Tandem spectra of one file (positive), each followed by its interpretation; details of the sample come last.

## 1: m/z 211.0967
150.063 11
149.060 100 C9H9O2+ (C2H6O2 lost)
106.037 4
105.034 56 C7H5O+
95.049 1
Call: Tentatively 2-(2-Hydroxyethoxy)ethyl benzoate, O=C(OCCOCCO)c1ccccc1 or a related isomer (C11H14O4, [M+H]+). Class: Benzene and substituted derivatives. Retention 2.5 min.
Ranked candidates for C11H14O4 [M+H]+: 0.44 2-(2-Hydroxyethoxy)ethyl benzoate, O=C(OCCOCCO)c1ccccc1; 0.56 other

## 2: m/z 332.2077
296.193 6
278.183 7
168.147 15
167.143 9 C11H19O+
151.076 16 C9H11O2+
150.063 10
149.060 100 C9H9O2+
143.107 7 C8H15O2+
137.060 10 C8H9O2+
125.096 18 C8H13O+
125.060 6 C7H9O2+
123.081 6 C8H11O+
109.065 9 C7H9O+
107.086 11 C8H11+
105.034 9 C7H5O+
99.044 7 C5H7O2+
95.086 7 C7H11+
95.049 28 C6H7O+
93.070 10 C7H9+
81.070 8 C6H9+
71.049 10 C4H7O+
59.050 6 C3H7O+
Call: Tentative composition C16H30NO6+. Another ion of the same compound would help confirm this. Retention 2.5 min.

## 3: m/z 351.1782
351.177 45 C17H28NaO6+ (precursor)
333.204 3
294.139 4
293.136 23 C14H22NaO5+ (C3H6O lost)
278.107 2
277.105 10 C13H18NaO5+ (C4H10O lost)
251.126 1
249.110 1
236.098 12
235.094 100 C11H16NaO4+
127.075 1
125.096 2
123.080 1
123.042 1
109.065 3
107.086 1
99.044 2
95.086 1
93.070 1
85.065 1
81.070 1
59.050 1
Call: Likely formula C17H28O6 ([M+Na]+, ion C17H28NaO6+). Retention 2.5 min.

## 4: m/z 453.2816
453.288 100 C25H41O7+ (precursor)
435.272 2 C25H39O6+ (H2O lost)
399.200 3
337.162 2
245.138 3 C12H21O5+
231.123 5 C11H19O5+
213.113 3 C11H17O4+
177.112 2
175.097 4 C8H15O4+
151.076 3 C9H11O2+
140.069 3
133.086 9
125.096 3 C8H13O+
123.081 3 C8H11O+
111.081 3 C7H11O+
102.068 3
99.044 2 C5H7O2+
89.060 17
87.044 5 C4H7O2+
83.086 3 C6H11+
80.055 4
73.029 6 C3H5O2+
Call: Tentative composition C25H41O7+. A better scan would help confirm this. Retention 2.5 min.

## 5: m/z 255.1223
209.154 2
179.070 3
169.086 10 C9H13O3+ (C4H6O2 lost)
151.076 1
150.063 11
149.060 100 C9H9O2+ (*CCOC(=O)c1ccccc1)
141.091 3
123.081 2
121.029 3
106.037 1
105.034 18 C7H5O+ benzoyl
99.044 3
95.086 2
95.049 1
89.060 1
85.029 1
71.050 2
59.050 1
Call: [M+H]+ of C13H18O5, probably 2-[2-(2-hydroxyethoxy)ethoxy]ethyl benzoate, O=C(OCCOCCOCCO)c1ccccc1. Retention 2.6 min.
Ranked candidates for C13H18O5 [M+H]+: 0.78 2-[2-(2-hydroxyethoxy)ethoxy]ethyl benzoate, O=C(OCCOCCOCCO)c1ccccc1; 0.22 other

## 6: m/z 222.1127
222.113 100 C12H16NO3+ (precursor)
205.122 23
204.102 9 C12H14NO2+ (H2O lost)
194.118 10 C11H16NO2+ (CO lost)
187.112 11
177.111 9
176.107 60 C11H14NO+ (CH2O2 lost)
165.091 9 C10H13O2+ (C2H3NO lost)
163.112 7 C11H15O+ (CHNO2 lost)
150.092 26 C9H12NO+ (C3H4O2 lost)
137.096 9 C9H13O+ (C3H3NO2 lost)
137.060 14 C8H9O2+ (C4H7NO lost)
136.076 7 C8H10NO+ (C4H6O2 lost)
123.081 8 C8H11O+ (C4H5NO2 lost)
109.065 8 C7H9O+
108.081 8 C7H10N+
107.086 7 C8H11+
99.044 9 C5H7O2+
95.049 20 C6H7O+
87.044 12 C4H7O2+
73.029 9 C3H5O2+
55.018 17 C3H3O+
Call: Likely formula C12H15NO3 ([M+H]+, ion C12H16NO3+). Retention 2.6 min.
Ranked candidates for C12H15NO3 [M+H]+: 0.06 Metaxalone, Cc1cc(C)cc(OCC2CN=C(O)O2)c1; 0.05 Uncinine, CC(C)=C1C=C(CN2CCCC2=O)C(=O)O1; 0.89 other

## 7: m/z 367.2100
367.210 100 C20H31O6+ (precursor)
349.201 12 C20H29O5+ (H2O lost)
331.191 5 C20H27O4+ (2 H2O lost)
309.168 3 C17H25O5+ (C3H6O lost)
251.126 5
183.102 6 C10H15O3+
165.091 6 C10H13O2+
165.055 3 C9H9O3+
153.091 4 C9H13O2+
149.060 9 C9H9O2+
135.081 5 C9H11O+
133.101 4 C10H13+
125.096 5 C8H13O+
123.081 5 C8H11O+
123.042 4
109.065 5 C7H9O+
107.086 5 C8H11+
99.044 14 C5H7O2+
97.065 4 C6H9O+
95.086 3 C7H11+
95.049 4 C6H7O+
93.070 4 C7H9+
Call: Likely formula C20H30O6 ([M+H]+, ion C20H31O6+). A better scan would help confirm this. Retention 2.6 min.

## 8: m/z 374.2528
333.063 100
311.221 23 C18H31O4+ (CH5NO2 lost)
311.185 24 C17H27O5+ (C2H9NO lost)
293.211 37 C18H29O3+ (CH7NO3 lost)
293.174 25 C17H25O4+ (C2H11NO2 lost)
275.200 27 C18H27O2+ (CH9NO4 lost)
211.133 48 C12H19O3+
155.107 30 C9H15O2+
153.091 33 C9H13O2+
143.107 49 C8H15O2+
127.112 24 C8H15O+
127.076 28 C7H11O2+
125.096 77 C8H13O+
123.081 35 C8H11O+
111.081 28 C7H11O+
109.065 24 C7H9O+
107.086 45 C8H11+
99.044 99 C5H7O2+
97.065 24 C6H9O+
85.065 30 C5H9O+
71.050 30 C4H7O+
59.050 36 C3H7O+
Call: Likely formula C19H32O6 ([M+NH4]+, ion C19H36NO6+). Retention 2.6 min.

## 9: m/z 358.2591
305.174 43
295.190 67 C17H27O4+ (C2H9NO lost)
277.179 43 C17H25O3+ (C2H11NO2 lost)
195.102 41 C11H15O3+
189.112 48 C9H17O4+
183.102 83 C10H15O3+
165.091 44 C10H13O2+
153.091 48 C9H13O2+
135.081 42 C9H11O+
125.096 99 C8H13O+
123.080 37 C8H11O+
111.081 52 C7H11O+
109.101 36 C8H13+
109.065 41 C7H9O+
107.086 45 C8H11+
99.044 100 C5H7O2+
97.101 51 C7H13+
95.086 38 C7H11+
93.070 37 C7H9+
87.044 39 C4H7O2+
71.050 52 C4H7O+
59.050 40 C3H7O+
Call: Tentative composition C19H36NO5+. A better scan would help confirm this. Retention 2.6 min.

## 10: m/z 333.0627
333.063 100 C12H14N4NaO4S+ (precursor)
297.206 1
279.195 3
269.175 3
183.102 2 C11H14NNa+•
175.111 1
167.070 1 C9H11O3+
155.107 1
150.063 3
149.060 21 C9H9O2+
141.091 1 C8H13O2+
137.060 1 C8H9O2+
127.112 2
125.096 3 C8H13O+
123.080 2 C8H11O+
111.081 1 C7H11O+
109.065 3 C7H9O+
107.086 2 C8H11+
105.034 3 C7H5O+
99.044 2 C5H7O2+
95.086 1 C7H11+
81.070 1 C6H9+
Call: [M+Na]+ of C12H14N4O4S; probably Sulfadimethoxine, COc1cc(NS(=O)(=O)c2ccc(N)cc2)nc(OC)n1 or a near isomer. Another ion of the same compound would help confirm this. Retention 2.6 min.

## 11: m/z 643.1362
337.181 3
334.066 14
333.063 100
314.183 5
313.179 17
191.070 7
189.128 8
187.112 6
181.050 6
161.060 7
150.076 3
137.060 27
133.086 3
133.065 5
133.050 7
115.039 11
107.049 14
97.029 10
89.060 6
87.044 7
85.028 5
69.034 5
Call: Fragments with one fitting formula: 115.039 C5H7O3+, 89.060 C4H9O2+, 87.044 C4H7O2+. Retention 2.6 min.

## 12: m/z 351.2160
351.215 100 C20H31O5+ (precursor)
333.205 6 C20H29O4+ (H2O lost)
246.121 4
245.117 28
183.102 9 C10H15O3+
167.107 5 C10H15O2+
165.091 5 C10H13O2+
153.091 10 C9H13O2+
149.096 5 C10H13O+
135.080 5 C9H11O+
127.075 6 C7H11O2+
125.096 6 C8H13O+
123.081 5 C8H11O+
111.081 5 C7H11O+
109.065 12 C7H9O+
107.086 6 C8H11+
101.060 8 C5H9O2+
99.081 4 C6H11O+
99.044 18 C5H7O2+
95.086 5 C7H11+
93.070 6 C7H9+
85.065 4 C5H9O+
Call: Composition C20H31O5+; not identified further. A better scan would help confirm this. Retention 2.6 min.

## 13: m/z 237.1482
237.148 81 C14H21O3+ (precursor)
220.133 18
219.138 35 C14H19O2+ (H2O lost)
219.104 8
192.138 12
173.133 8 C13H17+ (CH2O2 + H2O lost)
168.102 36
151.076 41 C9H11O2+ (C5H10O lost)
150.092 100
149.096 19 C10H13O+ (C4H8O2 lost)
139.076 71 C8H11O2+ (C6H10O lost)
127.112 14 C8H15O+
123.081 17 C8H11O+
121.101 10 C9H13+
109.065 13 C7H9O+
107.086 13 C8H11+
99.081 25 C6H11O+
95.086 13 C7H11+
93.070 13 C7H9+
87.044 8 C4H7O2+
81.070 10 C6H9+
71.049 15 C4H7O+
Call: Likely formula C14H20O3 ([M+H]+, ion C14H21O3+). Retention 2.6 min.

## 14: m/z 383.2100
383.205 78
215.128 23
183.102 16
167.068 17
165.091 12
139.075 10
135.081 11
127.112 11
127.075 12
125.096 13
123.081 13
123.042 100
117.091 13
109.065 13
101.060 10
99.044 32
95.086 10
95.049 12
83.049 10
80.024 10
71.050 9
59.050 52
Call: Fragments with one fitting formula: 95.086 C7H11+, 80.024 C3H2N3+, 59.050 C3H7O+. Retention 2.6 min.

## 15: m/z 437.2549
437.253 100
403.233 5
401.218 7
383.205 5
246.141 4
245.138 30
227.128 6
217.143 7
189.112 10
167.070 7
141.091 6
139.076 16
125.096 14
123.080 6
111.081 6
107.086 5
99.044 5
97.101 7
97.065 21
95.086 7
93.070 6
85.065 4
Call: Tentative composition C24H38NO4S+. The selected precursor is its M+1 isotope peak. Retention 2.6 min.

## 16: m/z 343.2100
309.170 9 C17H25O5+ (CH6O lost)
291.196 18
273.185 8
233.154 9 C15H21O2+
183.102 7 C10H15O3+
181.050 13 C9H9O4+
167.143 6 C11H19O+
163.076 30 C10H11O2+
147.117 8 C11H15+
141.091 8 C8H13O2+
127.076 13 C7H11O2+
125.096 9 C8H13O+
123.081 8 C8H11O+
109.065 9 C7H9O+
107.086 8 C8H11+
105.034 20 C7H5O+
99.044 23 C5H7O2+
95.086 8 C7H11+
93.070 6 C7H9+
83.049 7 C5H7O+
71.050 10 C4H7O+
59.050 100 C3H7O+
Call: Tentative composition C18H31O6+. Retention 2.6 min.

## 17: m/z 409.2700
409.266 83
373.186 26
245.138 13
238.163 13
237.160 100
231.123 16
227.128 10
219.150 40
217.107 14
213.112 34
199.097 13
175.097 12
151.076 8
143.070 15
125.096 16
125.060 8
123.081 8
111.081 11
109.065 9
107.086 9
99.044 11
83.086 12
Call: Fragments with one fitting formula: 107.086 C8H11+, 83.086 C6H11+. Tentative formulas, best first: C22H37N2O5+, score 0.35. Retention 2.6 min.

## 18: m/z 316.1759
299.149 1
281.175 3
263.164 2
155.107 1
150.063 13
149.060 100 C9H9O2+ (*CCOC(=O)c1ccccc1)
141.091 2
139.075 2
137.096 2
125.096 2
123.080 1
111.081 2
109.101 1
107.086 2
107.049 2
105.034 10 C7H5O+ benzoyl
99.044 16 C5H7O2+
95.086 2
95.049 1
93.070 1
81.070 2
71.050 5 C4H7O+
Call: [M+NH4]+ of C15H22O6, probably 2-[2-[2-(2-hydroxyethoxy)ethoxy]ethoxy]ethyl benzoate, O=C(OCCOCCOCCOCCO)c1ccccc1. Retention 2.6 min.
Ranked candidates for C15H22O6 [M+NH4]+: 0.74 2-[2-[2-(2-hydroxyethoxy)ethoxy]ethoxy]ethyl benzoate, O=C(OCCOCCOCCOCCO)c1ccccc1; 0.26 other

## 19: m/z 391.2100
391.212 100 C20H32NaO6+ (precursor)
373.198 10 C20H30NaO5+ (H2O lost)
251.125 6 C12H20NaO4+
213.112 7 C11H17O4+
167.034 11 C8H7O4+
150.027 7
149.024 98 C8H5O3+
143.107 5 C8H15O2+
125.096 10 C8H13O+
123.081 6 C8H11O+
111.081 5 C7H11O+
109.065 7 C7H9O+
107.086 7 C8H11+
99.044 8 C5H7O2+
95.086 6 C7H11+
95.049 5 C6H7O+
85.065 5 C5H9O+
83.086 5 C6H11+
83.049 6 C5H7O+
71.086 15 C5H11+
59.050 20 C3H7O+
57.070 12 C4H9+
Call: Tentative composition C20H32NaO6+. Retention 2.6 min.

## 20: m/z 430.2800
377.233 37 C22H33O5+ (2 H2O + NH3 lost)
367.212 32 C20H31O6+ (C2H9NO lost)
349.202 54 C20H29O5+ (C2H11NO2 lost)
209.117 34 C12H17O3+
183.102 49 C10H15O3+
165.091 43 C10H13O2+
155.107 29 C9H15O2+
153.091 38 C9H13O2+
143.107 29 C8H15O2+
127.112 35 C8H15O+
127.076 61 C7H11O2+
125.096 57 C8H13O+
123.081 49 C8H11O+
121.101 28 C9H13+
109.065 51 C7H9O+
107.086 42 C8H11+
99.044 100 C5H7O2+
95.086 39 C7H11+
95.049 36 C6H7O+
93.070 30 C7H9+
85.065 29 C5H9O+
71.050 35 C4H7O+
Call: Likely formula C22H36O7 ([M+NH4]+, ion C22H40NO7+). A better scan would help confirm this. Retention 2.6 min.

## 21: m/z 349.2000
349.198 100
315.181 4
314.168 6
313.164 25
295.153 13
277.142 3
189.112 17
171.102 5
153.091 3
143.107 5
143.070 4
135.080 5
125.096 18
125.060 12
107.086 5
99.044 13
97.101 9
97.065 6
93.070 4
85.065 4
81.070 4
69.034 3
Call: Fragments with one fitting formula: 107.086 C8H11+, 97.101 C7H13+, 93.070 C7H9+, 81.070 C6H9+. Retention 2.6 min.

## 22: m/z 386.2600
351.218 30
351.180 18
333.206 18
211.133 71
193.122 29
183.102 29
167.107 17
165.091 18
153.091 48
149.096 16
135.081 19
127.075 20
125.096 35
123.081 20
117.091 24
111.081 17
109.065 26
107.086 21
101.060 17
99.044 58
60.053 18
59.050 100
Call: Fragments with one fitting formula: 107.086 C8H11+, 59.050 C3H7O+. Retention 2.7 min.

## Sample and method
Species: Homo sapiens
Instrument: Q Exactive
Sample metadata: material: feces; extract: ethanol-water (9:1); method: C18 reverse phase, positive ESI, Q Exactive; time: day 8
Repository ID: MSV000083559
